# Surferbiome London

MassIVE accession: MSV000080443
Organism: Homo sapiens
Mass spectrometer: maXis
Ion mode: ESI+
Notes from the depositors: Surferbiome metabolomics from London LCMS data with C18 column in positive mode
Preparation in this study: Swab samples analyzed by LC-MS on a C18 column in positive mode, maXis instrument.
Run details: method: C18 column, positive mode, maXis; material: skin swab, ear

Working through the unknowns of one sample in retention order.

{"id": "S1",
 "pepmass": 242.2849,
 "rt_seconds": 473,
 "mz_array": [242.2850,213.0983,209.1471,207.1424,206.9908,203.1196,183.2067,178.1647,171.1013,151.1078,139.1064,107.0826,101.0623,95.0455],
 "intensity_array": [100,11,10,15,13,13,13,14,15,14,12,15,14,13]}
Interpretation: Tentative composition C16H36N+. Some main peaks are unassigned, so the spectrum may be mixed.

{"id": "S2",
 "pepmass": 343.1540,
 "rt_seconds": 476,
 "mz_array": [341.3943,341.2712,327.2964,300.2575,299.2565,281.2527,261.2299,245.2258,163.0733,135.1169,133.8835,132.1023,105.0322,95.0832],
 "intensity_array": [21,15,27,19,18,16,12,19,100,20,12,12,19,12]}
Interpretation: C20H23O5+; most likely C20H22O5 as [M+H]+. No structure assigned. Some main peaks are unassigned, so the spectrum may be mixed.

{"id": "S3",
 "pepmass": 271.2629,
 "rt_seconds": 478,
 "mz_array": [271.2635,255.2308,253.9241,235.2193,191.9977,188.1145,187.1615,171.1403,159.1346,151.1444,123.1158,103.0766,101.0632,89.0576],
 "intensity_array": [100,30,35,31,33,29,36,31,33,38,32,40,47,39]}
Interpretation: Tentative composition C17H35O2+. Some main peaks are unassigned, so the spectrum may be mixed.

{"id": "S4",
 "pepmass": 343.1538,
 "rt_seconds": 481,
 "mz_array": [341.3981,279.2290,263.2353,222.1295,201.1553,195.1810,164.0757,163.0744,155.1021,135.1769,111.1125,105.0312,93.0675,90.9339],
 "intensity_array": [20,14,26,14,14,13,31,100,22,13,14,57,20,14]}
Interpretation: [M+H]+ of C20H22O5; a weak lead is Di(propylene glycol) dibenzoate, CC(COCC(C)OC(=O)c1ccccc1)OC(=O)c1ccccc1 or something close to it. Some main peaks are unassigned, so the spectrum may be mixed.

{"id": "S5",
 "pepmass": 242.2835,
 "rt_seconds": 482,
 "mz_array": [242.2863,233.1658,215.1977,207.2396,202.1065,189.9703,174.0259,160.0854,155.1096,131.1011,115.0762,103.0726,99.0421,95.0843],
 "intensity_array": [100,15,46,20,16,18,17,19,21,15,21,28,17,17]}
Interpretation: No annotation.

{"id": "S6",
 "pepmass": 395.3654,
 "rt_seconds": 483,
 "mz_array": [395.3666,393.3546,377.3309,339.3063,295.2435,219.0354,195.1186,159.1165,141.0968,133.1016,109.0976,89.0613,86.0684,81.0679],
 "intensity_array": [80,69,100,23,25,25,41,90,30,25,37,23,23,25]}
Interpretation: Low-mass fragments fit 159.1165 C12H15+, 133.1016 C10H13+.

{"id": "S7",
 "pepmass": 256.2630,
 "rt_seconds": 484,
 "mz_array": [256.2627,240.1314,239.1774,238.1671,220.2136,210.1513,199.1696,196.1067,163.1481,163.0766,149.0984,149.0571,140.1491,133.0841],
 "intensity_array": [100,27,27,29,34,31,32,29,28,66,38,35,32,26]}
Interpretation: Tentative composition C16H34NO+. This scan alone may not settle the call. Some main peaks are unassigned, so the spectrum may be mixed.

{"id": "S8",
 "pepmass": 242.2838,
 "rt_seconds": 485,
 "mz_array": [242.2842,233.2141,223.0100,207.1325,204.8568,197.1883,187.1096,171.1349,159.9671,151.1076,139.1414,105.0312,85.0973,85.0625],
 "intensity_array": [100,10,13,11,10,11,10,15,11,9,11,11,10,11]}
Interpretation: Tentative composition C16H36N+. This scan alone may not settle the call.

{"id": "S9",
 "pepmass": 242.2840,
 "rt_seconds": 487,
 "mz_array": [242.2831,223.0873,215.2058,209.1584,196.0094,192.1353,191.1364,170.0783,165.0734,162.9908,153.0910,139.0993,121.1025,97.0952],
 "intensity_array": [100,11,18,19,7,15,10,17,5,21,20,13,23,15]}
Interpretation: Tentative composition C16H36N+.

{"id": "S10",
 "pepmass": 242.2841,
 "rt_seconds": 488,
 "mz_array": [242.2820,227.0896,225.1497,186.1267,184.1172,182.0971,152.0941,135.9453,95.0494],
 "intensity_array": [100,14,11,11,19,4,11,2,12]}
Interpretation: Tentative composition C16H36N+.

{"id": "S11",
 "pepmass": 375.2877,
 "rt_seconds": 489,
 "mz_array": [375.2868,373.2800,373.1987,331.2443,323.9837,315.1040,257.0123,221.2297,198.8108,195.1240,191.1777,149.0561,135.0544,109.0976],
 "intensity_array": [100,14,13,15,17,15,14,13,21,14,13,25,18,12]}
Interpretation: Tentative composition C22H40NaO3+. Another ion of the same compound would help confirm this.

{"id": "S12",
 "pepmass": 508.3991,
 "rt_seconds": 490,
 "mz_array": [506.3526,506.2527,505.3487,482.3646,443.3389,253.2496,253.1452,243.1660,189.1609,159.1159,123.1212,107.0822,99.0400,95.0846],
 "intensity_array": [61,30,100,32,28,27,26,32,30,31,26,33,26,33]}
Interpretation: Tentative composition C30H54NO5+. Some main peaks are unassigned, so the spectrum may be mixed.

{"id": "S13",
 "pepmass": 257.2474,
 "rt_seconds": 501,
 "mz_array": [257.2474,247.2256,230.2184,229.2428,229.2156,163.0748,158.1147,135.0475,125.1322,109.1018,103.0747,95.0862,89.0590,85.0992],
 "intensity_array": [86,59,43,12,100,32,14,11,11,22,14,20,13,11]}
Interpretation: [M+H]+ of C16H32O2; a weak lead is Ethyl myristate, CCCCCCCCCCCCCC(=O)OCC or something close to it.

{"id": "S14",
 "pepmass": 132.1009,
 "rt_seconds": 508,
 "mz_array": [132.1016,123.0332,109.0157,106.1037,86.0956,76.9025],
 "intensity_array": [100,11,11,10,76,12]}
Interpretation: Losses from the precursor: CH2O2 to 86.0956. Low-mass fragments fit 86.0956 C5H12N+.

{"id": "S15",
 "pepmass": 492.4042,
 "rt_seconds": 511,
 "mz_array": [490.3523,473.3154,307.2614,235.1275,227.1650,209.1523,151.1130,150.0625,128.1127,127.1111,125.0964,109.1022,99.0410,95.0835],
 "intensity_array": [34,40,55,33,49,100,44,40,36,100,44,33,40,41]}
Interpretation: Tentative composition C30H54NO4+.

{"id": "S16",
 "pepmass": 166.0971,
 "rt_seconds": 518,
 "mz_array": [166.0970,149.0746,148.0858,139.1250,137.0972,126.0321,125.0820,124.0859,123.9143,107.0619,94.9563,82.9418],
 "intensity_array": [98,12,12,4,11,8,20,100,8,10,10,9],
 "annotation": ["precursor","","C8H10N3+ (H2O lost)","","","","","C6H10N3+ (C2H2O lost)","","","",""]}
Interpretation: C8H12N3O+; most likely C8H11N3O as [M+H]+. No structure assigned. This scan alone may not settle the call.

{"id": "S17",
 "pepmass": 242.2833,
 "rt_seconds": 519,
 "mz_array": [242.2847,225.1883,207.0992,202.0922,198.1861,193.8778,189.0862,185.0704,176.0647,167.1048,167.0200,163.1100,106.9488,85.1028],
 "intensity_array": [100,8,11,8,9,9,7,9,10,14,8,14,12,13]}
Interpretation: Tentative composition C16H36N+. This scan alone may not settle the call.

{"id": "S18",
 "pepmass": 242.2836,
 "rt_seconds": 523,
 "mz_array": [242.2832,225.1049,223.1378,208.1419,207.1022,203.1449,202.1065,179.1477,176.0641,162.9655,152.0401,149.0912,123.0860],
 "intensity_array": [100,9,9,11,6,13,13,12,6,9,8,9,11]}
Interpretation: Tentative composition C16H36N+. This scan alone may not settle the call.

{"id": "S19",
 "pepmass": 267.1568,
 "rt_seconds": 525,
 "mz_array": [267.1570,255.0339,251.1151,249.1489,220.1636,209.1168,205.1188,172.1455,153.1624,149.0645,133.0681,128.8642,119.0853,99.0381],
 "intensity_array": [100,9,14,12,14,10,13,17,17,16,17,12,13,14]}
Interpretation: Tentative composition C13H24NaO4+. The call may need more than this one scan.

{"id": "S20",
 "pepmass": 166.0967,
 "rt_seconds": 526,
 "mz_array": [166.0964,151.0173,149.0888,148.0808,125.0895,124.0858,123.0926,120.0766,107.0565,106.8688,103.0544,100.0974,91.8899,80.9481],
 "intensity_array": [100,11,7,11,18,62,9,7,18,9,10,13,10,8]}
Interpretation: The ion is C8H12N3O+. This scan alone may not settle the call.

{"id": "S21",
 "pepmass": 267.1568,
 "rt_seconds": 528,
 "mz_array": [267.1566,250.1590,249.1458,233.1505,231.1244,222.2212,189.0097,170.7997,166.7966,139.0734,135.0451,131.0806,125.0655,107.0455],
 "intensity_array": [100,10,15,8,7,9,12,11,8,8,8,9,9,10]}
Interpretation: Losses from the precursor: H2O to 249.1458. Low-mass fragments fit 131.0806 C5H11N2O2+.

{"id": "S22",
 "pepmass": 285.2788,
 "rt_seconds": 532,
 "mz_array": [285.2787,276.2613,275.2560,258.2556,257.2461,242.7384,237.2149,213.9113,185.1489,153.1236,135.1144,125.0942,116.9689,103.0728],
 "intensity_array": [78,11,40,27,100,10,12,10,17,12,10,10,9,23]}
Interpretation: [M+H]+ of C18H36O2; a weak lead is ethyl hexadecanoate, CCCCCCCCCCCCCCCC(=O)OCC or something close to it.

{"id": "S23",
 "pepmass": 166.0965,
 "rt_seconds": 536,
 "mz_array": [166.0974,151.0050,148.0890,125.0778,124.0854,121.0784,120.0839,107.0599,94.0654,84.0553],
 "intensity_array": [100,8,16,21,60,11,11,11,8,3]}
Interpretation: Tentative composition C8H12N3O+. This scan alone may not settle the call.

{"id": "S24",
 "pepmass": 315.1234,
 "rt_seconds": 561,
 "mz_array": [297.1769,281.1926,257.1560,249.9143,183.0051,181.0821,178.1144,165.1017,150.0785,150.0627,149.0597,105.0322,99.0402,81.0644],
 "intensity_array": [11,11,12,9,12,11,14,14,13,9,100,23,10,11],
 "annotation": ["","","","","","","","","","","C9H9O2+ (C9H10O3 lost)","C7H5O+","",""]}
Interpretation: [M+H]+ of C18H18O5; best candidate, uncertain: Diethylene glycol dibenzoate, O=C(OCCOCCOC(=O)c1ccccc1)c1ccccc1.
Candidates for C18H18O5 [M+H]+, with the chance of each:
Diethylene glycol dibenzoate, O=C(OCCOCCOC(=O)c1ccccc1)c1ccccc1 (0.57)
something else (0.43)

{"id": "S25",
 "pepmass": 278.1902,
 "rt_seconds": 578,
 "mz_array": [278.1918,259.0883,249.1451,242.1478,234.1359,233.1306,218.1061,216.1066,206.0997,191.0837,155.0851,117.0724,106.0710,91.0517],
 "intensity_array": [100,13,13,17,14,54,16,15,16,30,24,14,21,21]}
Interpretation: Losses from the precursor: C2H7N to 233.1306. Low-mass fragments fit 155.0851 C12H11+. Formula candidates: C20H24N+ 0.12.

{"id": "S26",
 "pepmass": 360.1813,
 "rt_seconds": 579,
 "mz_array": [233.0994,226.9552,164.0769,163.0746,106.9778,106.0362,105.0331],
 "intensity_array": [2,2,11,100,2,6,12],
 "annotation": ["","","","C10H11O2+ (C10H15NO3 lost)","","","C7H5O+"]}
Interpretation: Tentative composition C20H26NO5+. This scan alone may not settle the call.
